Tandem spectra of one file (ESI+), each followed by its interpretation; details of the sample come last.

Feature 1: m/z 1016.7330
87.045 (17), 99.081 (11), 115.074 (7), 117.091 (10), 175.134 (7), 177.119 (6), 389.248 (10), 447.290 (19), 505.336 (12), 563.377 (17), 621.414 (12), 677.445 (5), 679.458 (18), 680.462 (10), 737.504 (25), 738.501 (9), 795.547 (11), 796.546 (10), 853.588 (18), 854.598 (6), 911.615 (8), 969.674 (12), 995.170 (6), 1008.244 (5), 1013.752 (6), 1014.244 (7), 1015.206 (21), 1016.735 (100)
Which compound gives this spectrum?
By mass alone: 99.081 C6H11O+, 87.045 C4H7O2+. Elutes at 618 s.

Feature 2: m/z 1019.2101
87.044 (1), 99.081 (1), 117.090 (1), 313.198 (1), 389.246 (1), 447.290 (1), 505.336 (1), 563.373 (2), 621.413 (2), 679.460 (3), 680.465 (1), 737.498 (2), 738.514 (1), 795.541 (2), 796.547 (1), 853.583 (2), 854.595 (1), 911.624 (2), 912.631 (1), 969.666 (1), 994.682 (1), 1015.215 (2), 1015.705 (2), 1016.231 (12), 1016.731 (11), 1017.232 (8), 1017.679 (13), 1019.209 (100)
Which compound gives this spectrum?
By mass alone: 99.081 C6H11O+, 87.044 C4H7O2+. Elutes at 618 s.

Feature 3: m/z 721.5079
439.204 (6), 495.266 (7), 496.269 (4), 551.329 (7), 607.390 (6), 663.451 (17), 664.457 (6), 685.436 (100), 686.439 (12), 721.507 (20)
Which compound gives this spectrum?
Ion formula probably C44H70N2O4P+. Another ion of the same compound would help confirm this. Some main peaks are unassigned, so the spectrum may be mixed. Elutes at 616 s.

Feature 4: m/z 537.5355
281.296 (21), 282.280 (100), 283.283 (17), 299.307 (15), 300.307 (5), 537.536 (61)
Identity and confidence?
[M+H]+ of C34H68N2O2; a weak lead is N-[2-(hexadecanoylamino)ethyl]hexadecanamide, CCCCCCCCCCCCCCCC(=O)NCCNC(=O)CCCCCCCCCCCCCCC or something close to it. Class: Fatty Acyls. Estimated probability 0.68. Elutes at 626 s.
Ranked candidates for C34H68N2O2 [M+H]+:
- 68% N-[2-(hexadecanoylamino)ethyl]hexadecanamide, CCCCCCCCCCCCCCCC(=O)NCCNC(=O)CCCCCCCCCCCCCCC
- 32% not listed

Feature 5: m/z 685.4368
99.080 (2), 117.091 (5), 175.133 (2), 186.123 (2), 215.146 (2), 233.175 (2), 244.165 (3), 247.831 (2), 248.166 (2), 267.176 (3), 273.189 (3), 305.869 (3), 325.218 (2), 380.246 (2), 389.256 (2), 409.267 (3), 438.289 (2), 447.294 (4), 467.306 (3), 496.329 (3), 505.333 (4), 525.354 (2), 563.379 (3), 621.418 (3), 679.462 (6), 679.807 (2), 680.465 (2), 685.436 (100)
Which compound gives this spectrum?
Ion formula probably C42H63NaO4P+. Another ion of the same compound would help confirm this. Elutes at 618 s.

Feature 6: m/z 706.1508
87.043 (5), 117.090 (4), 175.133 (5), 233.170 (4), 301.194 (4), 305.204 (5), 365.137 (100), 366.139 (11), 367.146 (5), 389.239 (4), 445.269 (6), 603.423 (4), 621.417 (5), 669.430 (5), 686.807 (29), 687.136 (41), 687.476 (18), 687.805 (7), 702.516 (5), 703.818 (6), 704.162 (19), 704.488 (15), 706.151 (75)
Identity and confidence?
Ranked ion formulas (unconfirmed): C27H30F2N3O17+ 0.89; C24H31F3N3O18+ 0.10. Top candidate: [M+H]+ of C27H29F2N3O17. Elutes at 621 s.

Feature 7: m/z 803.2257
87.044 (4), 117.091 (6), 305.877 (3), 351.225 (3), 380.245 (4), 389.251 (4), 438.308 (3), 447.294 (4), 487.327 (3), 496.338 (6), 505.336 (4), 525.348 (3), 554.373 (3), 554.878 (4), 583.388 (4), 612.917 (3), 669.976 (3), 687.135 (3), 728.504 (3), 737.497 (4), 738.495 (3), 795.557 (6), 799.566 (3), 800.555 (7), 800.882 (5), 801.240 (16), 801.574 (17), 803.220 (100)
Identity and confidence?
By mass alone: 117.091 C6H13O2+, 87.044 C4H7O2+. Elutes at 618 s.

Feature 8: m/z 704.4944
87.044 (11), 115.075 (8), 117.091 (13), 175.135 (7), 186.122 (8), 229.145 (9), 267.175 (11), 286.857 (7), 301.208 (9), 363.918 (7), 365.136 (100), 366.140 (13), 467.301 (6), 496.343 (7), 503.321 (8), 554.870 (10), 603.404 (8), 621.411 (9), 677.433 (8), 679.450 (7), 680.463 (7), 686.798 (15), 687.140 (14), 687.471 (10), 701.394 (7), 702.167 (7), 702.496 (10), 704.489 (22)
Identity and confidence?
By mass alone: 87.044 C4H7O2+. Elutes at 623 s.

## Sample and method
Species: Homo sapiens
MS platform: maXis
Material: feces
Title: Danone fermentation study
MassIVE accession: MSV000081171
